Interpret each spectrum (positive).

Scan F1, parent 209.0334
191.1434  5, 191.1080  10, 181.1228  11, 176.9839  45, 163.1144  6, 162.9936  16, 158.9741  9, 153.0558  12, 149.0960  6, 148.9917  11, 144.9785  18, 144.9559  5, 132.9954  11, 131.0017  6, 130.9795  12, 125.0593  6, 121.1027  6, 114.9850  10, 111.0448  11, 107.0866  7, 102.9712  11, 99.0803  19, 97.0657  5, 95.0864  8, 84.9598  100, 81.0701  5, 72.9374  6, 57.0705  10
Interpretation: Likely inorganic or metal-containing ion. Estimated probability 0.80. The spectrum may be mixed. Retention time: 753 s. CE 32.

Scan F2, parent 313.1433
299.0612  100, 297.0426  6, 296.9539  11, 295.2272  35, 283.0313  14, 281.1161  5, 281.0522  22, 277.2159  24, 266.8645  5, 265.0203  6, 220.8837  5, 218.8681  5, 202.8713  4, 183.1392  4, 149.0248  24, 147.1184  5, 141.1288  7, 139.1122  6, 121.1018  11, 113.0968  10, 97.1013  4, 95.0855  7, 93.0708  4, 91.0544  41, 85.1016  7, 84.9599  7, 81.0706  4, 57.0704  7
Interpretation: Small ions: 139.1122 C9H15O+, 121.1018 C9H13+, 113.0968 C7H13O+, 95.0855 C7H11+, 91.0544 C7H7+, 85.1016 C6H13+, 57.0704 C4H9+. No confident formula. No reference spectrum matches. The spectrum may be mixed. Retention time: 753 s. CE 32.

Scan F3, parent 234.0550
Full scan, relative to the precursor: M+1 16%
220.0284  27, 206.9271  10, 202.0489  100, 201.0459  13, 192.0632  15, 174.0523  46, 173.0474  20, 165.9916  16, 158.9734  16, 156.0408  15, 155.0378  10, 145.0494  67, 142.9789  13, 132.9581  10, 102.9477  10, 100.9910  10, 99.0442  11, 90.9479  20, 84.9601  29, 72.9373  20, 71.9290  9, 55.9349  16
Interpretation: Mass differences fit C5H8 to 165.9916. Small ions: 99.0442 C5H7O2+. No confident formula. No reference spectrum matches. Retention time: 753 s. CE 32.

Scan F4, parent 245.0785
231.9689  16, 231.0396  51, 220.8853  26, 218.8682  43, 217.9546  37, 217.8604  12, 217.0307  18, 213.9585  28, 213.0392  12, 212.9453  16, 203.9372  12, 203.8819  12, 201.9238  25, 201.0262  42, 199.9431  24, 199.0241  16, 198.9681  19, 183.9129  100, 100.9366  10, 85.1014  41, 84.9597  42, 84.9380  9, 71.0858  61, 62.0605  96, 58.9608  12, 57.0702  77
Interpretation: Small ions: 85.1014 C6H13+, 71.0858 C5H11+, 62.0605 C2H8NO+, 57.0702 C4H9+. No confident formula. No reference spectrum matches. The spectrum may be mixed. Retention time: 750 s. CE 32.

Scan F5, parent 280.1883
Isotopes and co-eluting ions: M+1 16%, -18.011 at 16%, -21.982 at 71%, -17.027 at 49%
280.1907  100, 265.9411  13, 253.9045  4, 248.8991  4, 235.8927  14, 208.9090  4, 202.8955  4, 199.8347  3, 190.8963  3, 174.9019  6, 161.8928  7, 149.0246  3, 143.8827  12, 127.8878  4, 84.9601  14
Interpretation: Likely inorganic or metal-containing ion. Estimated probability 0.80. Retention time: 750 s. CE 32.

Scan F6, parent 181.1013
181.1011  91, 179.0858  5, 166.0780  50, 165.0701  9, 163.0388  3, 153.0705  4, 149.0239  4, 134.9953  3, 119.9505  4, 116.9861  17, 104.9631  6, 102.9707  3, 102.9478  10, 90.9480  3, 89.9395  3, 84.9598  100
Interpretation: Ion formula probably C14H13+. May be an in-source fragment. The spectrum may be mixed. Retention time: 755 s. CE 32.

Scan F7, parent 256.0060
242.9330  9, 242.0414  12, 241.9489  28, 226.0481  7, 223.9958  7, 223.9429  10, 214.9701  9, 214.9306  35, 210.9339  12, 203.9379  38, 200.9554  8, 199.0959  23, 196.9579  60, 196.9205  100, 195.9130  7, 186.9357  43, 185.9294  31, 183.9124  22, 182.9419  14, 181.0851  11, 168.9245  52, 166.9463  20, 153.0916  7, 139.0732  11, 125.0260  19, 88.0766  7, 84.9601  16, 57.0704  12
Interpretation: Likely inorganic or metal-containing ion. Estimated probability 0.80. The spectrum may be mixed. Retention time: 751 s. CE 32.

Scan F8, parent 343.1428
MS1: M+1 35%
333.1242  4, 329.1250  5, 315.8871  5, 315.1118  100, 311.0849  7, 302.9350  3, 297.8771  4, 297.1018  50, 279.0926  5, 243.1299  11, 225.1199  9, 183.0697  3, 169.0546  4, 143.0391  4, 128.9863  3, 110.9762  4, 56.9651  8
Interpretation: Likely metal adduct ion. Estimated probability 0.51. Retention time: 748 s. CE 32.

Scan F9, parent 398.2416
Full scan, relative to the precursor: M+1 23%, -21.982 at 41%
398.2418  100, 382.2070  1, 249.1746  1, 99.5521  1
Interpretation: Composition C21H33N3NaO3+; not identified further. This ion alone may not settle the call. Retention time: 749 s. CE 32.

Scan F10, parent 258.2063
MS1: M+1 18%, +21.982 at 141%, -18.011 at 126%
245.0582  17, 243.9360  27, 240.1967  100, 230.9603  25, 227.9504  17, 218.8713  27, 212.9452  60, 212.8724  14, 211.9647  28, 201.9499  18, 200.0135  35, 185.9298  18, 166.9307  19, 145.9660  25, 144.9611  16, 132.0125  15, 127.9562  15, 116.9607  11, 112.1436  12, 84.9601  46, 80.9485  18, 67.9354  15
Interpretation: Ion formula probably C14H28NO3+. Much of the strong signal is not assigned to this ion. Retention time: 750 s. CE 32.

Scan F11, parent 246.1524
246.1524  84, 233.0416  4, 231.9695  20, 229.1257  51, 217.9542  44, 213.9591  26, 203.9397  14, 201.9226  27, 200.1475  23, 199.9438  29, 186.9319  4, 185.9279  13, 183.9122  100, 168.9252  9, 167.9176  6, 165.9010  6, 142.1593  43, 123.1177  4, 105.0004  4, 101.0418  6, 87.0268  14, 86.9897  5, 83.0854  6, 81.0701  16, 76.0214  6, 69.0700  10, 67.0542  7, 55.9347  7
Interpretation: Mass differences fit NH3 to 229.1257. Small ions: 142.1593 C9H20N+, 83.0854 C6H11+, 81.0701 C6H9+, 69.0700 C5H9+, 67.0542 C5H7+. No confident formula. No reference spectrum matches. The spectrum may be mixed. Retention time: 749 s. CE 32.

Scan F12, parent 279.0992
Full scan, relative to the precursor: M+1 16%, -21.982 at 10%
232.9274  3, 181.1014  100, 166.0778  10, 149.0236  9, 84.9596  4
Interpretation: Formula candidates: C16H16NaO3+, score 0.16. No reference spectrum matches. Retention time: 756 s. CE 32.

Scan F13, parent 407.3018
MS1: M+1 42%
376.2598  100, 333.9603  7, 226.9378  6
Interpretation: Ion formula probably C22H39N4O3+. Estimated probability 0.88. Retention time: 749 s. CE 32.
Annotated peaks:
  376.2598: C21H34N3O3+ (CH5N lost)

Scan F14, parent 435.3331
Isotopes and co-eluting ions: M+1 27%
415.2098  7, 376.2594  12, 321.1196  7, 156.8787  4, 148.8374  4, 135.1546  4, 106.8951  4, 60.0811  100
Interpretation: Mass differences fit C3H9N to 376.2594. Small ions: 60.0811 C3H10N+. Formula candidates: C24H43N4O3+, score 0.47. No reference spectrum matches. Retention time: 748 s. CE 32.

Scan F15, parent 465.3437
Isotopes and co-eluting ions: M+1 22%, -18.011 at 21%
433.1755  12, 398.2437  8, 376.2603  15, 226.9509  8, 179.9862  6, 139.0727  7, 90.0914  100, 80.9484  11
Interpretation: Small ions: 90.0914 C4H12NO+. Formula candidates: C25H45N4O4+, score 0.29. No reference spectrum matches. Retention time: 749 s. CE 32.

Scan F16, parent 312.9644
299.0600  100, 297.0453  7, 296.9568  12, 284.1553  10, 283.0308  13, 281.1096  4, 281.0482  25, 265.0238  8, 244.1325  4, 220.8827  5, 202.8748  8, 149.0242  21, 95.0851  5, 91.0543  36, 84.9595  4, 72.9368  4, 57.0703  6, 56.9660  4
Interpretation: Small ions: 95.0851 C7H11+, 91.0543 C7H7+, 57.0703 C4H9+. No confident formula. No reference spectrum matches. The spectrum may be mixed. Retention time: 747 s. CE 32.

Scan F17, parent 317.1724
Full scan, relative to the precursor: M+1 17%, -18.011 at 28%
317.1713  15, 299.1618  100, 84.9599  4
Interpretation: Ion formula probably C17H26NaO4+. A better scan would help confirm this. Estimated probability 0.78. Retention time: 757 s. CE 32.
Annotated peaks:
  299.1618: C17H24NaO3+ (H2O lost)
  317.1713: precursor

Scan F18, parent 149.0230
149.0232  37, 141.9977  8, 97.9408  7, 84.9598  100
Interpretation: Ion formula probably C8H5O3+. May be an in-source fragment. Much of the strong signal is not assigned to this ion. The spectrum may be mixed. Retention time: 753 s. CE 32.

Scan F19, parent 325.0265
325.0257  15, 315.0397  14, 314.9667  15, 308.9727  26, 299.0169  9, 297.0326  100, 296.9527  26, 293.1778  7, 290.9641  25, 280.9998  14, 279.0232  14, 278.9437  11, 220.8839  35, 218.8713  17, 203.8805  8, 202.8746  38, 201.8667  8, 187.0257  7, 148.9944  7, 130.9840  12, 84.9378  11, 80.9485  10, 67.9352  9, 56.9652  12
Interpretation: Likely inorganic or metal-containing ion. Estimated probability 0.80. The spectrum may be mixed. Retention time: 756 s. CE 32.

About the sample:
Organism: Homo sapiens
Instrument: Thermo Q Exactive HF-X Orbitrap
Study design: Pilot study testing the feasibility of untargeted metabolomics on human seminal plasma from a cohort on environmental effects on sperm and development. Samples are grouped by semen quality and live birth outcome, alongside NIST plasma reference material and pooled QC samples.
Sample: run type: standard; material: NIST SRM 1950 blood plasma; chromatography: Reversed phase; Acquity UPLC HSS T3 C18 (100 x 2.1mm, 1.8um)
Study: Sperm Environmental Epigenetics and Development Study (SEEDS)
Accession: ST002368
